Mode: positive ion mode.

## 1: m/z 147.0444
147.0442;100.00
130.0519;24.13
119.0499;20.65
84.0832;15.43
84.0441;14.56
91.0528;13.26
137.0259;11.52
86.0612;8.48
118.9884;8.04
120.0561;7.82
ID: Best ion formula, uncertain: C9H7O2+. Observed at 34 s.

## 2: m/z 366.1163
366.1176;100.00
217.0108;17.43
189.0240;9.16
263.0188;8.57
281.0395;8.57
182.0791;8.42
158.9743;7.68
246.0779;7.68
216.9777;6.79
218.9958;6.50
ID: Composition C15H21NNaO8+; not identified further. This ion alone may not settle the call. Observed at 36 s.

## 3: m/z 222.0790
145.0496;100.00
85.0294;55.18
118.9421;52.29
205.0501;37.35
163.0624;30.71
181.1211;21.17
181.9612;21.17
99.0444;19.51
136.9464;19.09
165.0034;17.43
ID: Best ion formula, uncertain: C8H16NO4S+. This spectrum alone may not be enough to confirm it. Observed at 50 s.

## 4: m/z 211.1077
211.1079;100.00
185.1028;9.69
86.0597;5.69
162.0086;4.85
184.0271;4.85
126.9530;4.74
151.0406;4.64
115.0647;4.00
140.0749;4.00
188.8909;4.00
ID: By mass alone: 86.0597 C4H8NO+. Observed at 88 s.

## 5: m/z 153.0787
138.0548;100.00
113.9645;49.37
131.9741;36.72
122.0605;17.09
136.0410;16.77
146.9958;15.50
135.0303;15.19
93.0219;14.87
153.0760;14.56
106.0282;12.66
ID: By mass alone: 138.0548 C7H8NO2+, 122.0605 C7H8NO+. Observed at 90 s.

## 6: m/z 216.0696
153.0787;100.00 C8H11NO2+•
138.0551;92.68 C7H8NO2+
216.0694;20.08 C9H14NO3S+ (precursor)
136.0382;9.25
154.0815;8.65
107.0746;7.46
197.1348;5.08
152.0729;4.93
139.0565;4.55
154.0474;3.81
ID: [M+H]+ of C9H13NO3S; best candidate, uncertain: 3,4-dimethoxy-2-(methylsulfinylmethyl)pyridine, COc1ccnc(CS(C)=O)c1OC. Likely class: Pyridines and derivatives. Observed at 91 s.
Possible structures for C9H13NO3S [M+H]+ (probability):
- 3,4-dimethoxy-2-(methylsulfinylmethyl)pyridine, COc1ccnc(CS(C)=O)c1OC 57%
- something else 43%

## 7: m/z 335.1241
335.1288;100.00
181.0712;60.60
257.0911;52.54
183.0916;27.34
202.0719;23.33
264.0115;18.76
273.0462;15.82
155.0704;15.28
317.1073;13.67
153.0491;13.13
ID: By mass alone: 155.0704 C8H11O3+. Tentative formulas, best first: C16H19N2O6+ 0.30. Observed at 95 s.

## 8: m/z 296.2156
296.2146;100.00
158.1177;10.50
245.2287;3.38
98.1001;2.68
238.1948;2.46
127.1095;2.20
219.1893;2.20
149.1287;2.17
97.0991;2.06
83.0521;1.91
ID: Unknown. Observed at 123 s.

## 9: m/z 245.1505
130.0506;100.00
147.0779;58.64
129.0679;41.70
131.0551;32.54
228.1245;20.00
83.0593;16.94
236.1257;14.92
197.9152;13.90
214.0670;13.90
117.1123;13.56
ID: Likely hexanoylglutamine, CCCCCC(=O)NC(CCC(N)=O)C(=O)O or a close isomer (C11H20N2O4, [M+H]+). Observed at 133 s.

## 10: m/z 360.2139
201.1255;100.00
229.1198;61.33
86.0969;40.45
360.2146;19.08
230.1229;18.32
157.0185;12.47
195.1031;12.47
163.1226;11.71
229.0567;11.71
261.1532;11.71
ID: Best ion formula, uncertain: C16H30N3O6+. This spectrum alone may not be enough to confirm it. Observed at 150 s.

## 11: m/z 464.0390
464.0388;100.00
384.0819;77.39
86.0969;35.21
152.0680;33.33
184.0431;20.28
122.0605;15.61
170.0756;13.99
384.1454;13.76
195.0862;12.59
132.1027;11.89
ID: Neutral losses: SO3 to 384.0819. By mass alone: 122.0605 C7H8NO+, 86.0969 C5H12N+. Observed at 164 s.

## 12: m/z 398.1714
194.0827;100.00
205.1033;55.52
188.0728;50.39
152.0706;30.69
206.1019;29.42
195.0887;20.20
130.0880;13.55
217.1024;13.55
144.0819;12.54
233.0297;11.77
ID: By mass alone: 152.0706 C8H10NO2+. Observed at 164 s.

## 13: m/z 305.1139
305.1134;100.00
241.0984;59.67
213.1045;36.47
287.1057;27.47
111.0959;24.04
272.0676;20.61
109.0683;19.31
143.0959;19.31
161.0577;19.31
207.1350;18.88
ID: Neutral losses: CH2O2 + H2O to 241.0984. Observed at 174 s.

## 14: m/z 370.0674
186.0226;100.00
139.0639;30.74
121.0519;28.78 C7H7NO+•
138.0557;12.61
120.0432;11.90
347.1574;9.59
161.0131;8.53
212.1404;8.17
187.0347;7.81
262.1109;7.81
ID: Best ion formula, uncertain: C15H14F2N3O4S+. Observed at 189 s.

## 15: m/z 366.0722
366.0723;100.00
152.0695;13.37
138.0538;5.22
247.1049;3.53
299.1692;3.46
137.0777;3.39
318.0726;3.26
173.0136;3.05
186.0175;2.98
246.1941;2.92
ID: Best ion formula, uncertain: C16H14F2N3O3S+. This ion alone may not settle the call. Observed at 195 s.

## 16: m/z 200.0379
200.0385;100.00 C8H10NO3S+ (precursor)
167.0040;13.24 C7H5NO2S+•
138.0554;8.97 C7H8NO2+
123.0798;7.51
182.0263;6.53 C8H8NO2S+
139.0063;3.61
110.0585;3.36
168.0691;2.95
168.0057;2.63
153.9946;2.60
ID: Ion C8H10NO3S+, likely [M+H]+ of C8H9NO3S; structure open. Observed at 197 s.
Possible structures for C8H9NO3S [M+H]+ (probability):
- 5-amino-2-hydroxy-3-methylsulfanylbenzoic acid, CSc1cc(N)cc(C(=O)O)c1O 7%
- Nc1ccc(SCC(=O)O)cc1O (in silico) 3%
- something else 90%

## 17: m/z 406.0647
406.0648;100.00 C16H15F2N3NaO4S+ (precursor)
253.9901;10.86
388.0535;10.82 C16H13F2N3NaO3S+
192.0623;10.78
222.0211;10.69
207.0524;6.11 C11H8N2NaO+
360.1519;4.63
327.1569;4.17
283.1002;4.13
175.0647;4.09
ID: [M+Na]+ of C16H15F2N3O4S, probably Pantoprazole, COc1ccnc(CS(=O)c2nc3cc(OC(F)F)ccc3[nH]2)c1OC. Likely class: Benzimidazoles. Observed at 197 s.
Possible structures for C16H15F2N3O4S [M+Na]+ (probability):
- Pantoprazole, COc1ccnc(CS(=O)c2nc3cc(OC(F)F)ccc3[nH]2)c1OC 78%
- COc1ccnc(CS(=O)c2nc3ccc(C(O)(F)F)cc3[nH]2)c1OC 5%
- something else 17%

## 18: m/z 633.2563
301.1187;100.00 C16H17N2O4+
255.1133;84.62 C15H15N2O2+
302.1221;19.58
256.1148;18.13
227.1200;17.42
283.1062;13.57 C13H17NO6+•
299.1376;6.44
241.0964;4.85 C14H13N2O2+
303.1259;4.78
257.1226;3.82
ID: Best ion formula, uncertain: C33H37N4O9+. This spectrum alone may not be enough to confirm it. Observed at 208 s.

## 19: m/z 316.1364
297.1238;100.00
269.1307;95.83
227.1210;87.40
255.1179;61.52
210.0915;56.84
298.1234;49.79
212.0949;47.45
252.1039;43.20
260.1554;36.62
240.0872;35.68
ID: Best ion formula, uncertain: C12H23NNaO7+. This spectrum alone may not be enough to confirm it. Much of the strong signal is not assigned to this ion. Observed at 210 s.

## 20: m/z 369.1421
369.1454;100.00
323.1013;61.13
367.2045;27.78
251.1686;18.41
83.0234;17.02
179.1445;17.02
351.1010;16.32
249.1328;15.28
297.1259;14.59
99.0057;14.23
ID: By mass alone: 83.0234 C3H3N2O+. Observed at 219 s.

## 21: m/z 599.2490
599.2516;100.00 C33H35N4O7+ (precursor)
581.2377;43.73 C33H33N4O6+
582.2303;23.01
227.1156;19.59 C11H17NO4+•
299.1420;18.91
186.1010;11.85
241.1329;11.61 C15H17N2O+
198.1138;10.93
527.2126;10.71
503.1587;10.25 C31H23N2O5+
ID: Best ion formula, uncertain: C33H35N4O7+. This scan alone may not settle the call. Observed at 233 s.

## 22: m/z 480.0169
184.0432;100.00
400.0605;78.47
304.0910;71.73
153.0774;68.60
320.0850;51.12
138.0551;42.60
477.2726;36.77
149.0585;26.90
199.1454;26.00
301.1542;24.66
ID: Neutral losses: SO3 to 400.0605. By mass alone: 153.0774 C6H9N4O+, 138.0551 C7H8NO2+. Observed at 242 s.

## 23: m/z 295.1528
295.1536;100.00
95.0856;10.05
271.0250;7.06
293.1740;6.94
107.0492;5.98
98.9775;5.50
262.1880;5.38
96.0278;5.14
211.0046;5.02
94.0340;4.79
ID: By mass alone: 107.0492 C7H7O+, 95.0856 C7H11+. Observed at 256 s.

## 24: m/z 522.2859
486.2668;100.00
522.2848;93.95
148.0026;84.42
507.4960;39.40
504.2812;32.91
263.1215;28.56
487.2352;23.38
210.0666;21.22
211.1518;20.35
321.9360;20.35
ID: Ion C26H45NNaO6S+, likely [M+Na]+ of C26H45NO6S; structure open. Observed at 258 s.

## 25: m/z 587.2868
587.2881;100.00 C33H39N4O6+ (precursor)
462.2021;67.04 C26H28N3O5+
344.1772;62.26
331.1713;25.20
360.2099;24.85 C25H28O2+•
404.1947;24.73 C21H28N2O6+•
463.2122;18.64 C28H31O6+
464.2149;15.94
299.1390;15.23 C17H19N2O3+
343.1664;13.72 C19H23N2O4+
ID: Best ion formula, uncertain: C33H39N4O6+. This spectrum alone may not be enough to confirm it. Observed at 281 s.
Possible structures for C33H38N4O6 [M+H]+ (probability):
- C=CC1=C(C)C(Cc2[nH]c(C=c3[nH]c(=CC4=NC(=O)C(C)C4=CC)c(C)c3CCC(=O)O)c(CCC(=O)O)c2C)NC1=O 21%
- something else 79%

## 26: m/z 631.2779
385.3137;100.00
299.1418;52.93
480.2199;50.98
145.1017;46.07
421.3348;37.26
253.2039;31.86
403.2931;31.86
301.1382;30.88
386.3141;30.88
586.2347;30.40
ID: By mass alone: 145.1017 C11H13+. Observed at 284 s.

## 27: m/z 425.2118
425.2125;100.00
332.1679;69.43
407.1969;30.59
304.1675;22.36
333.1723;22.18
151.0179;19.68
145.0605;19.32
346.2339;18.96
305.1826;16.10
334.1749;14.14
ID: By mass alone: 145.0605 C5H9N2O3+. Observed at 318 s.

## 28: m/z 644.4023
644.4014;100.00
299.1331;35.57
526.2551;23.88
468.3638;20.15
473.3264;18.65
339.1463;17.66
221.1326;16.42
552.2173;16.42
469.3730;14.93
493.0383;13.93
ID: Best ion formula, uncertain: C33H58NO11+. This ion alone may not settle the call. Observed at 326 s.

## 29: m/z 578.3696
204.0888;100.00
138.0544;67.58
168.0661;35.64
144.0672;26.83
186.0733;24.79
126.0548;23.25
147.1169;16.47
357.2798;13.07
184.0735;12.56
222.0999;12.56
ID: Best ion formula, uncertain: C32H52NO8+. Much of the strong signal is not assigned to this ion. Observed at 364 s.

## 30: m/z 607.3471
180.1019;100.00 C10H14NO2+
194.1176;99.66 C11H16NO2+
303.1738;68.41 C22H23O+
317.1865;67.33 C18H25N2O3+
357.1816;58.06 C20H25N2O4+
299.1395;34.38 C17H19N2O3+
318.1888;32.64
483.2710;23.02 C27H37N3O5+•
510.2548;21.66
482.2701;19.93 C32H36NO3+
ID: Ion C34H47N4O6+, likely [M+H]+ of C34H46N4O6; structure open. This scan alone may not settle the call. Observed at 365 s.

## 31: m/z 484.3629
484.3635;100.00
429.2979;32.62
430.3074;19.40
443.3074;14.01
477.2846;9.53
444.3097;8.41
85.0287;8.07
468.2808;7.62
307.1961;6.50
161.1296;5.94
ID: By mass alone: 85.0287 C4H5O2+. Observed at 386 s.

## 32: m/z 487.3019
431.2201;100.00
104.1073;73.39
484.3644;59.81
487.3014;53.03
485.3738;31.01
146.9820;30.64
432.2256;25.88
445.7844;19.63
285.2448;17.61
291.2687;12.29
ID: Best ion formula, uncertain: C27H44NaO6+. This ion alone may not settle the call. Much of the strong signal is not assigned to this ion. Observed at 387 s.

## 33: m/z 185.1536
167.1438;100.00 C11H19O+
149.1323;91.21 C11H17+
185.1539;40.38 C11H21O2+ (precursor)
83.0863;37.28 C6H11+
107.0863;15.92 C8H11+
111.0788;15.20
160.0970;14.26
97.1018;12.12 C7H13+
109.1009;11.16 C8H13+
85.0999;10.69
ID: Tentatively gamma-Undecalactone, CCCCCCCC1CCC(=O)O1 or a related isomer (C11H20O2, [M+H]+). Likely class: Lactones. Observed at 393 s.
Possible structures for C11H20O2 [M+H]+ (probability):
- gamma-Undecalactone, CCCCCCCC1CCC(=O)O1 26%
- CCCCCCC1(C)CCC(=O)O1 15%
- delta-Undecalactone, CCCCCCC1CCCC(=O)O1 11%
- 9-Methyldecano-4-lactone, CC(C)CCCCC1CCC(=O)O1 6%
- 7-pentyloxepan-2-one, CCCCCC1CCCCC(=O)O1 3%
- something else 39%

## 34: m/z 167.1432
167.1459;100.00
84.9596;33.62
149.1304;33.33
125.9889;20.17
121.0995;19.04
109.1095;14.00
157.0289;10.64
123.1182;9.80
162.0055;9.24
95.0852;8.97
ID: By mass alone: 95.0852 C7H11+. Observed at 393 s.

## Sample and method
Organism: Homo sapiens
Instrument: maXis 4G
Preparation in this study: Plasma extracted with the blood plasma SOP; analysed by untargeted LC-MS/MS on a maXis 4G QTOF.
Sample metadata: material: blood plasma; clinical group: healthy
Project: Nobel twin study blood plasma
Keywords: blood, serum, twins, NAFLD, Cirrhosis
Accession: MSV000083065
